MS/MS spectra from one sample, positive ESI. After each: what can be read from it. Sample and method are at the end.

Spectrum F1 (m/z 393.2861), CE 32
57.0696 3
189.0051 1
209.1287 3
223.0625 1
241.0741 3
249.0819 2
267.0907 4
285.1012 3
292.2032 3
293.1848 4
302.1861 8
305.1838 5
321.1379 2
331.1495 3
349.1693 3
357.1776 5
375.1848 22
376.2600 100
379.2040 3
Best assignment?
[M+NH4]+ of C21H33N3O3; best candidate, uncertain: CC(C)(C)C(=O)Nc1cc(NC(=O)C(C)(C)C)cc(NC(=O)C(C)(C)C)c1. Likely class: Benzene and substituted derivatives. This scan alone may not settle the call. The spectrum may be mixed. Retention time: 12.4 min.
Assigned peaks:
- 376.2600 C21H34N3O3+ loss of NH3
Possible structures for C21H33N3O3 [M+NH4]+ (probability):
- 0.61 CC(C)(C)C(=O)Nc1cc(NC(=O)C(C)(C)C)cc(NC(=O)C(C)(C)C)c1
- 0.04 N-[3,5-bis(2-methylbutanoylamino)phenyl]-2-methylbutanamide, CCC(C)C(=O)Nc1cc(NC(=O)C(C)CC)cc(NC(=O)C(C)CC)c1
- 0.35 none of these

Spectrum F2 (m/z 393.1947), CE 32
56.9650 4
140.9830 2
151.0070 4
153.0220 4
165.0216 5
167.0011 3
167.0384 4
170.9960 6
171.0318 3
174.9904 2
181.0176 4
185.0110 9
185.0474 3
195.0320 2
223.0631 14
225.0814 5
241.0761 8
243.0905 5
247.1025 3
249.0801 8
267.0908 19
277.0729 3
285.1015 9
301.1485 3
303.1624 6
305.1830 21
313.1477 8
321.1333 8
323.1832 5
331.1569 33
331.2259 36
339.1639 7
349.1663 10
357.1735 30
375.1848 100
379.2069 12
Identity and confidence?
Losses from the precursor: H2O to 375.1848. The spectrum may be mixed. Retention time: 12.4 min.

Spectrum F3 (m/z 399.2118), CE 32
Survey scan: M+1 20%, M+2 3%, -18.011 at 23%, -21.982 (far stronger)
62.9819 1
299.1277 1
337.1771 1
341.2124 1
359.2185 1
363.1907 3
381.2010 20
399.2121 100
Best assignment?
Losses from the precursor: H2O to 381.2010, 2 H2O to 363.1907. Retention time: 12.4 min.

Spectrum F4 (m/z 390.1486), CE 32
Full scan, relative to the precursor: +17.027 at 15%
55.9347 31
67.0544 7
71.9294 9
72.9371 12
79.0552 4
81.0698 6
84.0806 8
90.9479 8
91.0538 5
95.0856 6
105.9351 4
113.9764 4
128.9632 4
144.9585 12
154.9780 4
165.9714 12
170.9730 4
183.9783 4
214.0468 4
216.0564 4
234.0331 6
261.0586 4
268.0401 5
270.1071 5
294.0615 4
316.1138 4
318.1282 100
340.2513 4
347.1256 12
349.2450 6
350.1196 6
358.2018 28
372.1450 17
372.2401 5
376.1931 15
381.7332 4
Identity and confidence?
Low-mass fragments fit 95.0856 C7H11+, 84.0806 C5H10N+, 81.0698 C6H9+, 67.0544 C5H7+. Retention time: 12.4 min.

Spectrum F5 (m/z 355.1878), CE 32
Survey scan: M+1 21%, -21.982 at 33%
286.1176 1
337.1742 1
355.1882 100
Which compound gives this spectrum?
Ion formula probably C20H28NaO4+. This scan alone may not settle the call. Retention time: 12.4 min.

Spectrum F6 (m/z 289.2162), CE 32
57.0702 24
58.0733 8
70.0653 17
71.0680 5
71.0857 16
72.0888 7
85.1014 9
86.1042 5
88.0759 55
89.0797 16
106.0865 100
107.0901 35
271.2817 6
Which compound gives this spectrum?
Low-mass fragments fit 88.0759 C4H10NO+, 85.1014 C6H13+, 71.0857 C5H11+, 70.0653 C4H8N+, 57.0702 C4H9+. Possible markers: 70.0653 (proline immonium). The spectrum may be mixed. Retention time: 12.4 min.

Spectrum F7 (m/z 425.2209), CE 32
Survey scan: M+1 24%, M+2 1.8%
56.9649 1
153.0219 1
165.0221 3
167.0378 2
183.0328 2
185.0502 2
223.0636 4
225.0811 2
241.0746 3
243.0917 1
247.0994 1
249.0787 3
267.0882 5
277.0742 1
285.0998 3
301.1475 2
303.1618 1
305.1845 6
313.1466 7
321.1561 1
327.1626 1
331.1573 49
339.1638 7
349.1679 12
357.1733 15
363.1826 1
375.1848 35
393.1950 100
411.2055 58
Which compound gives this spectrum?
Candidate ion formulas, none certain: C19H37O8S+, score 0.09. Losses from the precursor: CH4O to 393.1950. Retention time: 12.4 min.

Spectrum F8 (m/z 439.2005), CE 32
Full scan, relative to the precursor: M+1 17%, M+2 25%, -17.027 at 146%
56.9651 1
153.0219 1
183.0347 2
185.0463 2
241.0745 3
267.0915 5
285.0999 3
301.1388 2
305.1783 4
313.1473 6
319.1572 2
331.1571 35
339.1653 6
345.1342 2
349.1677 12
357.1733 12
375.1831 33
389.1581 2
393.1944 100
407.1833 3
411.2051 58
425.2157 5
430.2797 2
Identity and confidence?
Candidate ion formulas, none certain: C19H35O9S+, score 0.11. Losses from the precursor: CO to 411.2051, CH2O2 to 393.1944. Retention time: 12.4 min.

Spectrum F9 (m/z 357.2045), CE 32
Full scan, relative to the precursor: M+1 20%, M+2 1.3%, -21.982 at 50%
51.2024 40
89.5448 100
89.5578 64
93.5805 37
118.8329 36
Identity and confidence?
Ion formula C20H30NaO4+; adduct and structure open. This scan alone may not settle the call. Much of the strong signal is not assigned to this ion. Retention time: 12.4 min.

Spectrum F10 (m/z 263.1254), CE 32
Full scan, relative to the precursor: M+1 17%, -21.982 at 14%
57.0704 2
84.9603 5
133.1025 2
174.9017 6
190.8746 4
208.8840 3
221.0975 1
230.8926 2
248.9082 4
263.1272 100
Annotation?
Likely inorganic or metal-containing ion. Retention time: 12.5 min.

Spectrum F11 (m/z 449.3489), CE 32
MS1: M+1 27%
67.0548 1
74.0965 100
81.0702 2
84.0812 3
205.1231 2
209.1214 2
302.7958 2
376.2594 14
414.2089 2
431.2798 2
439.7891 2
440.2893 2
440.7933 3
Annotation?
Candidate ion formulas, none certain: C25H45N4O3+, score 0.83. The first would be C25H44N4O3 as [M+H]+. Under C25H45N4O3+: fragment formulas: 376.2594 C21H34N3O3+, 74.0965 C4H12N+. Retention time: 12.5 min.

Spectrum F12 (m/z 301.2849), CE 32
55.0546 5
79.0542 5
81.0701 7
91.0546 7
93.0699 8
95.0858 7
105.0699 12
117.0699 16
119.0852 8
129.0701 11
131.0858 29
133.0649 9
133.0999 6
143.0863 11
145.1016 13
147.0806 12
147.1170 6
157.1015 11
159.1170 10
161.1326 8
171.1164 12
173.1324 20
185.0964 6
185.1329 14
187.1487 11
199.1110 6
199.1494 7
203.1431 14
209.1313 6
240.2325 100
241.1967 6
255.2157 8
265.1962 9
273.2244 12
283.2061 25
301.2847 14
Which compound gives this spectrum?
Ion formula probably C17H37N2O2+. The spectrum may be mixed. Retention time: 12.4 min.
Assigned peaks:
- 301.2847 C17H37N2O2+ precursor
- 240.2325 C15H30NO+ loss of C2H7NO
- 161.1326 C12H17+
- 159.1170 C12H15+
- 147.1170 C11H15+
- 145.1016 C11H13+
- 131.0858 C10H11+
- 119.0852 C9H11+
- 117.0699 C9H9+
- 105.0699 C8H9+
- 95.0858 C7H11+
- 93.0699 C7H9+
- 91.0546 C7H7+
- 81.0701 C6H9+
- 79.0542 C6H7+
- 55.0546 C4H7+
Possible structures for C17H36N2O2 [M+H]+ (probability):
- 0.40 lauramidopropyl dimethylamine oxide, CCCCCCCCCCCC(=O)NCCC[N+](C)(C)[O-]
- 0.60 none of these

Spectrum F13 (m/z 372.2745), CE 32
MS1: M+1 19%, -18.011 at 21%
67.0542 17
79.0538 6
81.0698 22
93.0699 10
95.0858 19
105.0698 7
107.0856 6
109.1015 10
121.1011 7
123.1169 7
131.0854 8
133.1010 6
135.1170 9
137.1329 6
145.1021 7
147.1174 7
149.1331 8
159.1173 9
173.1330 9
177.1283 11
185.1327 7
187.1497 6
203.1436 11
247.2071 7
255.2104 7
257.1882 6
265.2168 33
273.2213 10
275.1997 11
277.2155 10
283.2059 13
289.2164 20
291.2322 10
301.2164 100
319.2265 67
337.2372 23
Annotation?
Likely formula C20H34O5 ([M+NH4]+, ion C20H38NO5+). Likely class: Fatty Acyls. Retention time: 12.4 min.
Assigned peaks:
- 337.2372 C20H33O4+ loss of H2O + NH3
- 319.2265 C20H31O3+ loss of 2 H2O + NH3
- 301.2164 C20H29O2+ loss of H9NO3
- 291.2322 C19H31O2+ loss of CH7NO3
- 289.2164 C19H29O2+ loss of CH9NO3
- 283.2059 C20H27O+ loss of H11NO4
- 277.2155 C18H29O2+ loss of C2H9NO3
- 273.2213 C19H29O+ loss of CH9NO4
- 265.2168 C17H29O2+
- 255.2104 C19H27+
- 203.1436 C14H19O+
- 185.1327 C14H17+
- 177.1283 C12H17O+
- 173.1330 C13H17+
- 159.1173 C12H15+
- 149.1331 C11H17+
- 147.1174 C11H15+
- 145.1021 C11H13+
- 137.1329 C10H17+
- 135.1170 C10H15+
- 133.1010 C10H13+
- 131.0854 C10H11+
- 123.1169 C9H15+
- 121.1011 C9H13+
- 109.1015 C8H13+
- 107.0856 C8H11+
- 105.0698 C8H9+
- 95.0858 C7H11+
- 93.0699 C7H9+
- 81.0698 C6H9+
- 79.0538 C6H7+
- 67.0542 C5H7+
Possible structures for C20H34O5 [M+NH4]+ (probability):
- 0.30 alprostadil, CCCCCC(O)C=CC1C(O)CC(=O)C1CCCCCCC(=O)O
- 0.06 CCCCCC1C(=O)CC(O)C1C=CC(O)CCCCCCC(=O)O
- 0.05 Prostaglandin H1, CCCCCC(O)C=CC1C2CC(OO2)C1CCCCCCC(=O)O
- 0.05 CCCCCC(O)C=CC1CC(O)C(=O)C1CCCCCCC(=O)O
- 0.54 none of these

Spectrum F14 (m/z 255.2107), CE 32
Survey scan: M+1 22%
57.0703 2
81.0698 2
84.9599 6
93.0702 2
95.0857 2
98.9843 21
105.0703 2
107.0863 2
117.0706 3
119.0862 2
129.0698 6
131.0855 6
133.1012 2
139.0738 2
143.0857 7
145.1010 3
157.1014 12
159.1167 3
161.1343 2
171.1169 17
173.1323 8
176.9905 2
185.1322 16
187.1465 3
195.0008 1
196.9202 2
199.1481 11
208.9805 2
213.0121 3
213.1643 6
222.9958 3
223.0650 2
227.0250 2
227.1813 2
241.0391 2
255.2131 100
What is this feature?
Losses from the precursor: C3H6 to 213.1643, C4H8 to 199.1481. Low-mass fragments fit 173.1323 C13H17+, 171.1169 C13H15+, 159.1167 C12H15+, 157.1014 C12H13+, 145.1010 C11H13+, 143.0857 C11H11+, 133.1012 C10H13+, 131.0855 C10H11+, 129.0698 C10H9+, 119.0862 C9H11+, 117.0706 C9H9+, 105.0703 C8H9+, 95.0857 C7H11+, 93.0702 C7H9+, 81.0698 C6H9+, 57.0703 C4H9+. Retention time: 12.4 min.

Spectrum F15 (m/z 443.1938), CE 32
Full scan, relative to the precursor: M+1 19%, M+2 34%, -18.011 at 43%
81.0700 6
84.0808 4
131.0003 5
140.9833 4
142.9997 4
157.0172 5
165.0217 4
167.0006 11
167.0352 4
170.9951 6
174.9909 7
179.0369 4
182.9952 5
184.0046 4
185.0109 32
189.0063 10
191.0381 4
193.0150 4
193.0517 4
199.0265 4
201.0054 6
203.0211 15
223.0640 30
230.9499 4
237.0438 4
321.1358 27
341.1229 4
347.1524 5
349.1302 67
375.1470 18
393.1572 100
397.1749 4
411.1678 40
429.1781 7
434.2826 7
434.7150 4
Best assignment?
Losses from the precursor: CH4O to 411.1678. Low-mass fragments fit 81.0700 C6H9+. Retention time: 12.4 min.

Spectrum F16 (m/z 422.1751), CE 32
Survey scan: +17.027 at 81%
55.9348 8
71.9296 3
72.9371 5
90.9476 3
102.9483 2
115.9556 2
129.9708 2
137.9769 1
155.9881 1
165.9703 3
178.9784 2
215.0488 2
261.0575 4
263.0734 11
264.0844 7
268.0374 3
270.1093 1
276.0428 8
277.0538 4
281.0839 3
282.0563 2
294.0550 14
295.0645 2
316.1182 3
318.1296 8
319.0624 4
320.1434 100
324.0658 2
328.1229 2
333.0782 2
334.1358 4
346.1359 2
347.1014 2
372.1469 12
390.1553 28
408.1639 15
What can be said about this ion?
Reads as iron adduct ion (FeC16H35N4O3Cl+). Retention time: 12.4 min.

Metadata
Sample origin: Homo sapiens
MS platform: Thermo Q Exactive HF-X Orbitrap
Preparation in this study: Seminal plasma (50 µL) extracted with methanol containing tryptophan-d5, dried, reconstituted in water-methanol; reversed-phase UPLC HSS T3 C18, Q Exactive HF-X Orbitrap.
Clinical group: low semen quality
Birth outcome: Not-live birth
Material: seminal plasma
Sample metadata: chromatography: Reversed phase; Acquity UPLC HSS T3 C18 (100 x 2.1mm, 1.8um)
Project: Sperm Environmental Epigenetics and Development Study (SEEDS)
